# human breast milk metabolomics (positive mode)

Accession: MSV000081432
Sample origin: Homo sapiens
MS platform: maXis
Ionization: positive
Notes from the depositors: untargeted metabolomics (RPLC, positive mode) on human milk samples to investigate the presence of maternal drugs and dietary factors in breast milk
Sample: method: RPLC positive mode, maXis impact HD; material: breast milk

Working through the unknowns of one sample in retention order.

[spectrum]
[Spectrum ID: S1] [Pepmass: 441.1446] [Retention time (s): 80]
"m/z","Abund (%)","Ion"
"78.9466","11",""
"92.0495","11","C6H6N+"
"93.0540","11","C3H9O3+"
"97.0282","13","C5H5O2+"
"98.0353","11","C3H4N3O+"
"105.0512","14",""
"106.0683","12","C4H12NS+"
"108.0458","18","C6H6NO+"
"116.0435","12",""
"124.0877","50","C6H10N3+"
"145.0523","21","C7H5N4+"
"156.0126","22",""
"186.0323","43","C6H8N3O2S+"
"204.0440","100",""
"205.0482","14",""
"254.1029","16",""
"258.9449","12",""
"286.0935","25",""
"316.9211","13",""
"318.0623","24",""
"321.0992","18",""
"441.1451","49","C18H25N4O7S+ (precursor)"
Assignment: Ion formula probably C18H25N4O7S+.
Possible structures for C18H24N4O7S [M+H]+ (probability): 0.20 Cc1cc(C)nc(NS(=O)(=O)c2ccc(NC3OC(CO)C(O)C(O)C3O)cc2)n1; 0.80 other

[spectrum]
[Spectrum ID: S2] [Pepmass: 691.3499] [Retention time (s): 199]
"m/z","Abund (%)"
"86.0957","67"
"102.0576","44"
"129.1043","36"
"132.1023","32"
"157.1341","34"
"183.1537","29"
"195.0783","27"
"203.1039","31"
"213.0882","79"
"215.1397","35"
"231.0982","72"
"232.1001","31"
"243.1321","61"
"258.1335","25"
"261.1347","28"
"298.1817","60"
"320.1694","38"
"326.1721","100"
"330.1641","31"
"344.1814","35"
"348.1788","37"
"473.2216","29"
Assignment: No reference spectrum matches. Formula: undetermined. Low-mass fragments fit 86.0957 C5H12N+. Often a marker: 86.0957 (leucine or isoleucine immonium); isomers are possible.

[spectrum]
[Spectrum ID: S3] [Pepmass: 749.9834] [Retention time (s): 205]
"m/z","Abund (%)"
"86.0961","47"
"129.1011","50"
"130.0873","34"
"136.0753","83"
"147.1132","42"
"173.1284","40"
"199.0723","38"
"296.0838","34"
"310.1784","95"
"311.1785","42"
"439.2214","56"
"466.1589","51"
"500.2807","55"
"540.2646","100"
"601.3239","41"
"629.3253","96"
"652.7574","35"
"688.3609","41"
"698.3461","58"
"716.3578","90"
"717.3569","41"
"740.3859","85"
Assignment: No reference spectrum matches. Formula: undetermined. Low-mass fragments fit 86.0961 C5H12N+. Often a marker: 86.0961 (leucine or isoleucine immonium); isomers are possible.
